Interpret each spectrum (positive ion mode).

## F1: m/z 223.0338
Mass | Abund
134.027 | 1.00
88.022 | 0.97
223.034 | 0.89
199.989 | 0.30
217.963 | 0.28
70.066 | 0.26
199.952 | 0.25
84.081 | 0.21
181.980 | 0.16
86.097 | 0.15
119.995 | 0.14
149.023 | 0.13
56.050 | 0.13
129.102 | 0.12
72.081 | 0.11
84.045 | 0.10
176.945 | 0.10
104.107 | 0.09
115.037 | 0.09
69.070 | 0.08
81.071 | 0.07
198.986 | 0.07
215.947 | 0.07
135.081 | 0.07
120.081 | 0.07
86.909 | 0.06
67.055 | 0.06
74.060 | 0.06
Fragments with one fitting formula: 84.045 C4H6NO+, 56.050 C3H6N+. Formula: undetermined. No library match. Retention 28 s.

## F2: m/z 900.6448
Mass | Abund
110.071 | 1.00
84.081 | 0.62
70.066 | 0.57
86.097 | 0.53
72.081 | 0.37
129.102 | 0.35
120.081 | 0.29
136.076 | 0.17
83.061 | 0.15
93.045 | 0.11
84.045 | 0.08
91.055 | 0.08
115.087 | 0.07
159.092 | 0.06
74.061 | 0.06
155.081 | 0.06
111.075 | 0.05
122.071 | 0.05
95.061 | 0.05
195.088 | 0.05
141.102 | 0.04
Fragments with one fitting formula: 159.092 C10H11N2+, 122.071 C6H8N3+, 120.081 C8H10N+, 115.087 C5H11N2O+, 110.071 C5H8N3+, 95.061 C5H7N2+, 93.045 C5H5N2+, 91.055 C7H7+, 86.097 C5H12N+, 84.081 C5H10N+, 84.045 C4H6NO+, 83.061 C4H7N2+, 74.061 C3H8NO+, 72.081 C4H10N+, 70.066 C4H8N+. Commonly read as 120.081 (phenylalanine immonium), 110.071 (histidine immonium), 86.097 (leucine or isoleucine immonium), though other structures fit. Formula: undetermined. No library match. Retention 145 s.

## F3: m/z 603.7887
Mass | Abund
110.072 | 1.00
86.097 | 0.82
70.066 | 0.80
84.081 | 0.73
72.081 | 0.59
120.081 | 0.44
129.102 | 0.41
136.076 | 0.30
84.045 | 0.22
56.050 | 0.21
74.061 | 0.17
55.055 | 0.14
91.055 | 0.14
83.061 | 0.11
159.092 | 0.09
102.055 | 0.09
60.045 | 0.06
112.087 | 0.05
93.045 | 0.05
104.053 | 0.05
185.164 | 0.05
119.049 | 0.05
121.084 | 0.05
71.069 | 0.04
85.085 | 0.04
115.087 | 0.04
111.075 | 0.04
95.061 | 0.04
Fragments with one fitting formula: 159.092 C10H11N2+, 120.081 C8H10N+, 112.087 C5H10N3+, 110.072 C5H8N3+, 102.055 C4H8NO2+, 93.045 C5H5N2+, 91.055 C7H7+, 86.097 C5H12N+, 84.081 C5H10N+, 84.045 C4H6NO+, 83.061 C4H7N2+, 74.061 C3H8NO+, 72.081 C4H10N+, 70.066 C4H8N+, 60.045 C2H6NO+, 56.050 C3H6N+, 55.055 C4H7+. Commonly read as 120.081 (phenylalanine immonium), 110.072 (histidine immonium), 84.081 (lysine or pipecolate immonium), though other structures fit. Formula: undetermined. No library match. Retention 146 s.

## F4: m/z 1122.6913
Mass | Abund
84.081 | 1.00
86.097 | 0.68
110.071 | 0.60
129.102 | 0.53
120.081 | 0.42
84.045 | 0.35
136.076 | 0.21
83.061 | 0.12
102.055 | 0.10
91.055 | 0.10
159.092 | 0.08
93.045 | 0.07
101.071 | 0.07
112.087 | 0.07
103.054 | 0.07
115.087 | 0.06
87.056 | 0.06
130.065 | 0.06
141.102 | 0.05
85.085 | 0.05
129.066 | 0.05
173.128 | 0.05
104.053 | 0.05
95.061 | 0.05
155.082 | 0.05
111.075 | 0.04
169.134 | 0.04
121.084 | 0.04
Fragments with one fitting formula: 159.092 C10H11N2+, 130.065 C9H8N+, 120.081 C8H10N+, 115.087 C5H11N2O+, 112.087 C5H10N3+, 110.071 C5H8N3+, 103.054 C8H7+, 102.055 C4H8NO2+, 101.071 C4H9N2O+, 93.045 C5H5N2+, 91.055 C7H7+, 87.056 C3H7N2O+, 86.097 C5H12N+, 84.081 C5H10N+, 84.045 C4H6NO+, 83.061 C4H7N2+. Commonly read as 120.081 (phenylalanine immonium), 110.071 (histidine immonium), 86.097 (leucine or isoleucine immonium), though other structures fit. Formula: undetermined. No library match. Retention 146 s.

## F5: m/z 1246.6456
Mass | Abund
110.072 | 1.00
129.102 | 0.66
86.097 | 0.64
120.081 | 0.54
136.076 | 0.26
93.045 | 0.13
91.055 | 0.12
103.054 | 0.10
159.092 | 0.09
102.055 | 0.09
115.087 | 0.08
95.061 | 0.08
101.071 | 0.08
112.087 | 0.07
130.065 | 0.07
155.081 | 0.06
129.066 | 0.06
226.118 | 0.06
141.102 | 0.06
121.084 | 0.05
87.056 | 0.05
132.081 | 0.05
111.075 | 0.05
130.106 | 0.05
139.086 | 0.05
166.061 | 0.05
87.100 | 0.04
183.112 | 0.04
Fragments with one fitting formula: 159.092 C10H11N2+, 132.081 C9H10N+, 130.065 C9H8N+, 129.066 C5H9N2O2+, 120.081 C8H10N+, 115.087 C5H11N2O+, 112.087 C5H10N3+, 110.072 C5H8N3+, 103.054 C8H7+, 102.055 C4H8NO2+, 101.071 C4H9N2O+, 95.061 C5H7N2+, 93.045 C5H5N2+, 91.055 C7H7+, 87.056 C3H7N2O+, 86.097 C5H12N+. Commonly read as 120.081 (phenylalanine immonium), 110.072 (histidine immonium), 86.097 (leucine or isoleucine immonium), though other structures fit. Formula: undetermined. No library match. Retention 147 s.

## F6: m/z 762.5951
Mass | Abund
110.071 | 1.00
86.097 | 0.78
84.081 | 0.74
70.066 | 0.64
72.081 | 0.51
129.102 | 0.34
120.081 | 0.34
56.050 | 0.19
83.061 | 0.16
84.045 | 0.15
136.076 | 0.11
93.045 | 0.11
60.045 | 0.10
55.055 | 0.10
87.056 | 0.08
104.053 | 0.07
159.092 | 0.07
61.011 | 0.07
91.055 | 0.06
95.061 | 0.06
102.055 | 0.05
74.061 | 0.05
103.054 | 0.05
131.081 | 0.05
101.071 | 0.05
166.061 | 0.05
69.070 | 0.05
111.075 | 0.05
Fragments with one fitting formula: 159.092 C10H11N2+, 131.081 C5H11N2O2+, 120.081 C8H10N+, 110.071 C5H8N3+, 103.054 C8H7+, 102.055 C4H8NO2+, 101.071 C4H9N2O+, 95.061 C5H7N2+, 93.045 C5H5N2+, 91.055 C7H7+, 87.056 C3H7N2O+, 86.097 C5H12N+, 84.081 C5H10N+, 84.045 C4H6NO+, 83.061 C4H7N2+, 74.061 C3H8NO+, 72.081 C4H10N+, 70.066 C4H8N+, 60.045 C2H6NO+, 56.050 C3H6N+, 55.055 C4H7+. Commonly read as 120.081 (phenylalanine immonium), 110.071 (histidine immonium), 86.097 (leucine or isoleucine immonium), though other structures fit. Formula: undetermined. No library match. Retention 147 s.

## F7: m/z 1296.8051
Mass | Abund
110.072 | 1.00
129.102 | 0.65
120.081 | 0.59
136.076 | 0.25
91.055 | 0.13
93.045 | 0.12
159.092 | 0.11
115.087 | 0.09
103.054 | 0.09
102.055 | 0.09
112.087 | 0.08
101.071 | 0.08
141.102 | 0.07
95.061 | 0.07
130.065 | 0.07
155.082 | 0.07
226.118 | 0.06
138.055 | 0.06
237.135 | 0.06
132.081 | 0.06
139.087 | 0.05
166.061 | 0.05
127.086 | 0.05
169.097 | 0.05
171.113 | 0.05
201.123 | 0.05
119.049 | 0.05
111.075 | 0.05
Fragments with one fitting formula: 159.092 C10H11N2+, 132.081 C9H10N+, 130.065 C9H8N+, 120.081 C8H10N+, 115.087 C5H11N2O+, 112.087 C5H10N3+, 110.072 C5H8N3+, 103.054 C8H7+, 102.055 C4H8NO2+, 101.071 C4H9N2O+, 95.061 C5H7N2+, 93.045 C5H5N2+, 91.055 C7H7+. Commonly read as 120.081 (phenylalanine immonium), 110.072 (histidine immonium), though other structures fit. Formula: undetermined. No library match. Retention 151 s.

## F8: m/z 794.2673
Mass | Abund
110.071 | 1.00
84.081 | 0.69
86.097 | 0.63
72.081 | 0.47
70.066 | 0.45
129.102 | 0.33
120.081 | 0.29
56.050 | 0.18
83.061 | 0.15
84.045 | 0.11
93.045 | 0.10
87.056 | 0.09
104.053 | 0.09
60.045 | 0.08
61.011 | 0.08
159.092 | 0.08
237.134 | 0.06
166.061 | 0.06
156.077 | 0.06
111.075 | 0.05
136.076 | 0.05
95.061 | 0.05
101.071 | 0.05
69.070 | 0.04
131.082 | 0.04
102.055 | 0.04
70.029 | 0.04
Fragments with one fitting formula: 159.092 C10H11N2+, 156.077 C6H10N3O2+, 120.081 C8H10N+, 110.071 C5H8N3+, 95.061 C5H7N2+, 93.045 C5H5N2+, 87.056 C3H7N2O+, 86.097 C5H12N+, 84.081 C5H10N+, 84.045 C4H6NO+, 83.061 C4H7N2+, 72.081 C4H10N+, 70.066 C4H8N+, 60.045 C2H6NO+, 56.050 C3H6N+. Commonly read as 120.081 (phenylalanine immonium), 110.071 (histidine immonium), 86.097 (leucine or isoleucine immonium), though other structures fit. Formula: undetermined. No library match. Retention 151 s.

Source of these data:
Sample origin: Golden Syrian hamster
MS platform: Q Exactive Plus
Preparation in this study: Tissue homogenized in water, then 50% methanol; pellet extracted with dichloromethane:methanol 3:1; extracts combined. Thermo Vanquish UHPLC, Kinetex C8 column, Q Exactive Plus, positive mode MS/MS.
Sample: material: spleen; health: infected with Leishmania donovani; method: C8 column, positive mode, Q Exactive Plus; treatment: no antibiotics
Study: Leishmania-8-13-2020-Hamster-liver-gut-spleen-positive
